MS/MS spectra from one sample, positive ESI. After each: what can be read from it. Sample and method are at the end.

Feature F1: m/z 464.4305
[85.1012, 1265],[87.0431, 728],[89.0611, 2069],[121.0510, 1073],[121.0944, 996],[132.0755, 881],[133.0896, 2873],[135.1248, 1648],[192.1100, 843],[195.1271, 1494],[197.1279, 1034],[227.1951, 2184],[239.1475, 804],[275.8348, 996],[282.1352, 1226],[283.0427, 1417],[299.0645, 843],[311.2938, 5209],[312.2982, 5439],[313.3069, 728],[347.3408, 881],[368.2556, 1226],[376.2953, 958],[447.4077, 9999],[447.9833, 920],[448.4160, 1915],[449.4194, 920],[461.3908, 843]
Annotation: Ion formula probably C26H58NO5+. RT = 8.5 min

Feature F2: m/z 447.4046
[83.0847, 315],[85.1043, 1190],[89.0596, 6596],[97.1012, 336] <C7H13+>,[107.0691, 966] <C4H11O3+>,[111.1187, 511],[113.1331, 476] <C8H17+>,[125.1338, 441],[133.0858, 4663],[134.0934, 308],[141.1631, 952] <C10H21+>,[151.0981, 763],[165.0935, 511],[175.1350, 308],[177.1115, 2052],[195.1220, 8017] <C8H19O5+>,[196.1168, 378],[197.2195, 343],[253.2852, 294],[311.2369, 350],[311.2935, 2942],[312.2968, 1149],[313.2924, 420],[341.3498, 399],[355.3809, 329],[445.2394, 539],[445.3601, 308],[447.4050, 9999] <C26H55O5+ (precursor)>
Annotation: [M+H]+ of C26H54O5; a weak lead is 2-[2-[2-(2-octadecoxyethoxy)ethoxy]ethoxy]ethanol, CCCCCCCCCCCCCCCCCCOCCOCCOCCOCCO or something close to it. RT = 8.5 min.
Structure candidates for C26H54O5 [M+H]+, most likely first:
- 0.67 2-[2-[2-(2-octadecoxyethoxy)ethoxy]ethoxy]ethanol, CCCCCCCCCCCCCCCCCCOCCOCCOCCOCCO
- 0.33 none of these

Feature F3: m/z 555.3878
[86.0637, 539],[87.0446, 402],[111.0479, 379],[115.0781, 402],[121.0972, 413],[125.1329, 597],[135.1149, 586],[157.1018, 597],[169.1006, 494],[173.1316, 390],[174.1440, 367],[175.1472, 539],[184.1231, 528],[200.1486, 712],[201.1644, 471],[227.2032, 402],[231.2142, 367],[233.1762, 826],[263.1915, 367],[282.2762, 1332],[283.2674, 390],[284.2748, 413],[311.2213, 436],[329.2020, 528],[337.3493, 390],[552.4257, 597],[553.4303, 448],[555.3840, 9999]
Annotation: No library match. No formula scored well. Low-mass fragments fit 173.1316 C13H17+, 169.1006 C13H13+, 157.1018 C12H13+, 125.1329 C9H17+, 87.0446 C4H7O2+. RT = 8.5 min

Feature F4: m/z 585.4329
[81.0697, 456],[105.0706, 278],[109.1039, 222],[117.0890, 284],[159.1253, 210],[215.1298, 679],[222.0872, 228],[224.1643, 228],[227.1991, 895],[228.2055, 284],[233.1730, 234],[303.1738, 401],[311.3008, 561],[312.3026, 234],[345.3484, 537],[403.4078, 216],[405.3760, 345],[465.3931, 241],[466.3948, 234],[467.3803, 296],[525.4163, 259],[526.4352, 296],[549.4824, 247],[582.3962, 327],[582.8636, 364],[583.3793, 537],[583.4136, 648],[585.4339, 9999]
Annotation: Ion formula probably C31H62NaO8+. A better scan would help confirm this. RT = 8.5 min

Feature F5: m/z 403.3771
[83.0822, 313],[85.1019, 754] <C6H13+>,[89.0595, 8236],[90.0657, 1334],[97.1013, 1311] <C7H13+>,[98.9852, 522],[99.1209, 313],[100.1176, 302],[107.0705, 1218] <C4H11O3+>,[133.0860, 2968],[141.1691, 313],[151.0431, 313],[151.0956, 9999] <C6H15O4+>,[151.1480, 336],[152.0995, 418],[152.9745, 302],[155.1800, 464] <C11H23+>,[169.1943, 441] <C12H25+>,[195.1206, 336],[205.1488, 383],[246.2263, 313],[255.2395, 568],[297.3114, 371],[389.3540, 383],[401.3366, 522],[403.3778, 3166]
Annotation: [M+H]+ of C24H50O4; a weak lead is 2-[2-(2-octadecoxyethoxy)ethoxy]ethanol, CCCCCCCCCCCCCCCCCCOCCOCCOCCO or something close to it. RT = 8.6 min.
Structure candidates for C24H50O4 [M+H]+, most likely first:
- 0.64 2-[2-(2-octadecoxyethoxy)ethoxy]ethanol, CCCCCCCCCCCCCCCCCCOCCOCCOCCO
- 0.36 none of these

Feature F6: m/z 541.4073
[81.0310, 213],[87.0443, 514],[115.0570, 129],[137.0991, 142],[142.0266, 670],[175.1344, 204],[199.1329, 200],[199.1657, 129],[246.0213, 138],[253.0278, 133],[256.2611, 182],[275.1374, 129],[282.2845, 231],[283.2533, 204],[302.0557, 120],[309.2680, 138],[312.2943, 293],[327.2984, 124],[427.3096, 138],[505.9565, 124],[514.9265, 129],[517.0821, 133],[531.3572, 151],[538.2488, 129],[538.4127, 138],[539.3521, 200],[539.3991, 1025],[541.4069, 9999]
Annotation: Ion formula probably C29H58NaO7+. Another ion of the same compound would help confirm this. RT = 8.6 min

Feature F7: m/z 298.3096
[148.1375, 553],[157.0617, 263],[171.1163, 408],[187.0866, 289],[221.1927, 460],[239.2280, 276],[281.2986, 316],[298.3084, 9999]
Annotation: Ion formula probably C19H40NO+. RT = 8.6 min

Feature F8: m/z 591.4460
[87.0423, 476],[99.1141, 302],[103.0394, 523] <C4H7O3+>,[109.0987, 443],[115.0743, 309],[115.1071, 376],[117.0887, 959],[131.0719, 785],[135.1141, 302],[173.1526, 349],[175.1288, 812],[199.1699, 322],[227.2018, 1966],[228.2012, 651],[255.2236, 410],[310.3068, 557],[311.2935, 9999] <C20H39O2+>,[312.2973, 2544],[334.2399, 410],[352.2460, 449],[588.3864, 1087],[588.8587, 322],[588.8900, 349],[589.3560, 410],[589.3923, 363],[591.4426, 496] <C32H63O9+ (precursor)>
Annotation: Likely formula C32H62O9 ([M+H]+, ion C32H63O9+). A better scan would help confirm this. RT = 8.6 min.
Structure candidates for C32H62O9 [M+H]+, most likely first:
- 0.31 CCCCCCCCCCCCCCCCCC(=O)OCCOCCOCCOCCOCCOCCC(=O)OC
- 0.05 CCCCCCCCCCCCCCCCCC(=O)OCCOCCOCCOCCOCCOCCOC(C)=O
- 0.04 CCCCCCCCCCCCCCCCCC(=O)OCCOCCOCCOCCOCCOCC(=O)OCC (in silico)
- 0.60 none of these

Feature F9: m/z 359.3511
[83.0736, 564],[89.0607, 4592],[93.0727, 480],[99.1159, 417] <C7H15+>,[100.1213, 773],[107.0694, 9999] <C4H11O3+>,[108.8929, 438],[109.1011, 376],[113.1351, 522],[120.0511, 543],[121.1005, 668] <C9H13+>,[134.0662, 397],[155.1784, 543] <C11H23+>,[163.1326, 647] <C8H19O3+ (loss of C14H28)>,[253.2848, 376],[285.9589, 814],[297.2075, 564],[338.0807, 334],[357.1949, 1190],[357.3254, 647]
Annotation: Likely formula C22H46O3 ([M+H]+, ion C22H47O3+). A better scan would help confirm this. RT = 8.6 min.
Structure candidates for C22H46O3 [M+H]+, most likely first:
- 0.46 2-(2-octadecoxyethoxy)ethanol, CCCCCCCCCCCCCCCCCCOCCOCCO
- 0.03 2-[2-(16-methylheptadecoxy)ethoxy]ethanol, CC(C)CCCCCCCCCCCCCCCOCCOCCO
- 0.03 2-methoxy-3-octadecoxypropan-1-ol, CCCCCCCCCCCCCCCCCCOCC(CO)OC
- 0.48 none of these

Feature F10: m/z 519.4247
[81.0311, 322],[87.0366, 541],[119.0830, 311],[133.0873, 334],[147.1035, 460],[148.1011, 357],[167.0506, 518],[175.1350, 690],[197.1158, 460] <C11H17O3+>,[199.1301, 368],[219.0828, 322],[233.1483, 552],[253.1627, 345],[267.0132, 345],[284.2621, 391],[311.2948, 9999] <C20H39O2+>,[312.2977, 1795],[376.1237, 403],[389.2362, 334],[389.2725, 311],[415.0258, 357],[485.4541, 322],[486.9439, 368],[516.3571, 322],[517.3264, 426],[517.3771, 748]
Annotation: Ion formula probably C29H59O7+. RT = 8.6 min.
Structure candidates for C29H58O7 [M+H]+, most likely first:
- 0.21 CCCCCCCCCCCCCCCCCC(=O)OCCOCCOCCOCCOCCOC
- 0.79 none of these

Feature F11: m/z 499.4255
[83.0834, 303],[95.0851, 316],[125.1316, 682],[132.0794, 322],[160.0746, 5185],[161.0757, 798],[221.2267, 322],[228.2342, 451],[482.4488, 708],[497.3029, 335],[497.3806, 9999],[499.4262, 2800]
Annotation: Ion formula C32H55N2O2+; adduct and structure open. RT = 8.6 min

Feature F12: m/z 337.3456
[79.0546, 156] <C6H7+>,[81.0701, 577] <C6H9+>,[82.0733, 156],[83.0867, 908],[85.1045, 376],[95.0859, 1946] <C7H11+>,[96.0906, 156],[97.0914, 162],[107.0816, 123],[109.1010, 752] <C8H13+>,[113.1298, 143],[123.1150, 635],[128.1046, 337],[135.1142, 123],[139.1459, 123],[151.1470, 512] <C11H19+ (loss of C12H26O)>,[171.1163, 162],[171.1366, 117],[185.0951, 214],[207.2042, 169],[214.8273, 175],[254.2837, 117],[257.2202, 117],[267.2302, 123],[267.2660, 253],[268.2717, 149],[303.3087, 136],[337.3464, 9999] <C23H45O+ (precursor)>
Annotation: Ion formula probably C23H45O+. A better scan would help confirm this. RT = 8.6 min.
Structure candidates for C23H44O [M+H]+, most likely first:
- 0.10 tricos-14-en-6-one, CCCCCCCCC=CCCCCCCCC(=O)CCCCC
- 0.05 tricos-16-en-2-one, CCCCCCC=CCCCCCCCCCCCCCC(C)=O
- 0.05 tricos-14-en-2-one, CCCCCCCCC=CCCCCCCCCCCCC(C)=O
- 0.80 none of these

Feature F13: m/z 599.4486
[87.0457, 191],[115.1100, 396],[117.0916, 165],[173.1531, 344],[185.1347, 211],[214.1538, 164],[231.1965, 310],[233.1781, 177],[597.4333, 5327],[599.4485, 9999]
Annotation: Ion formula probably C32H64NaO8+. Another ion of the same compound would help confirm this. RT = 8.7 min

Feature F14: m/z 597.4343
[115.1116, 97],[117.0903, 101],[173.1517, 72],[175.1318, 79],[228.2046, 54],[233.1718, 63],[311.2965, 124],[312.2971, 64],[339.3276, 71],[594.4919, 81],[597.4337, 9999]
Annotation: Ion formula probably C32H62NaO8+. Another ion of the same compound would help confirm this. RT = 8.7 min

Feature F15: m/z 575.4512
[199.1691, 9999] <C12H23O2+>,[200.1738, 1017],[227.2003, 8847] <C14H27O2+>,[228.2057, 1010],[311.2938, 1000] <C20H39O2+>,[312.2978, 381],[557.4481, 456]
Annotation: Likely CCCCCCCCCCCC(=O)OCCOCCOCCOCCOCCOC(=O)CCCCCCCCC or a close isomer (C32H62O8, [M+H]+). RT = 8.7 min.
Structure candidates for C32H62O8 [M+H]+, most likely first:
- 0.71 CCCCCCCCCCCC(=O)OCCOCCOCCOCCOCCOC(=O)CCCCCCCCC
- 0.29 none of these

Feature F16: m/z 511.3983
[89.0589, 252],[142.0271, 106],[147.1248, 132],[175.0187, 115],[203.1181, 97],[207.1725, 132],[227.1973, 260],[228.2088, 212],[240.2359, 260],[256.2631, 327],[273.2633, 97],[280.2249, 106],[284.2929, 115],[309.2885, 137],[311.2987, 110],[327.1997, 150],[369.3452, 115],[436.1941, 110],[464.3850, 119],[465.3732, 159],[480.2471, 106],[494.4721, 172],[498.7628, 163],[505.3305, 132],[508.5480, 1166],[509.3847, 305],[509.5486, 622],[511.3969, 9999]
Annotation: Ion formula probably C28H56NaO6+. A better scan would help confirm this. RT = 8.7 min

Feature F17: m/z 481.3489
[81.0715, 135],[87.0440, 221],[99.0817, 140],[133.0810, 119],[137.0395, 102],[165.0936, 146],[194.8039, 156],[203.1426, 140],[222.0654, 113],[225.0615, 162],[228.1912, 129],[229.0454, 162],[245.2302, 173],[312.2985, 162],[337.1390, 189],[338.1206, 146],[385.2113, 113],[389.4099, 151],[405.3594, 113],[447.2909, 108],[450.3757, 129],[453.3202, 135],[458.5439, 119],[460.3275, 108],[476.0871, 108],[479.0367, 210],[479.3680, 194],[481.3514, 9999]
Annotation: Ion formula C26H50NaO6+; adduct and structure open. Another ion of the same compound would help confirm this. RT = 8.7 min

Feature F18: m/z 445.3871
[87.0423, 324],[89.0637, 444],[109.0751, 480],[121.1025, 336],[160.0842, 348],[165.0936, 636],[167.0519, 312],[175.1161, 384],[181.0508, 348],[206.1049, 324],[207.0345, 372],[223.0679, 372],[225.0406, 360],[229.1090, 360],[255.2201, 372],[272.2495, 312],[275.2022, 360],[287.2241, 300],[301.2134, 300],[319.2253, 408],[339.3256, 9999] <C22H43O2+ (loss of C4H10O3)>,[340.3266, 708],[341.3353, 708],[401.2547, 528],[413.3500, 300],[420.3705, 432],[427.3240, 408],[443.3285, 2304]
Annotation: Ion formula probably C26H53O5+. A better scan would help confirm this. RT = 8.7 min.
Structure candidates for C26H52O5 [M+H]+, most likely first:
- 0.08 2-[2-(2-hydroxyethoxy)ethoxy]ethyl icosanoate, CCCCCCCCCCCCCCCCCCCC(=O)OCCOCCOCCO
- 0.03 CCCCC(CC)CC(CC)(CC(CC)CCCC)C(=O)OCCOCCOCCO
- 0.89 none of these

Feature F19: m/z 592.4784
[87.0446, 380],[99.0787, 597],[115.0745, 470] <C6H11O2+>,[115.1119, 579] <C7H15O+>,[117.0910, 1012] <C6H13O2+>,[171.1372, 8695] <C10H19O2+>,[172.1399, 989],[173.1510, 820],[175.1326, 518] <C9H19O3+>,[199.1671, 6201],[200.1701, 1139],[227.1537, 301],[227.1985, 4509],[228.2021, 464],[229.2042, 440],[255.2321, 9999] <C16H31O2+>,[256.2339, 1802],[310.3109, 874] <C20H40NO+>,[311.2937, 868] <C20H39O2+>,[369.2262, 476],[572.4757, 319],[575.4517, 518] <C32H63O8+ (loss of NH3)>,[590.3552, 362],[590.4705, 464],[592.4775, 6576]
Annotation: Ion formula probably C32H66NO8+. Another ion of the same compound would help confirm this. RT = 8.7 min

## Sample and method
Organism: Homo sapiens
Mass spectrometer: maXis impact HD
Method: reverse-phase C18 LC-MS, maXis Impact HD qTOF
Material: stool (fecal swab)
Extract: 90% ethanol-water
Data set: American Gut Phase 1 - Metabolomics
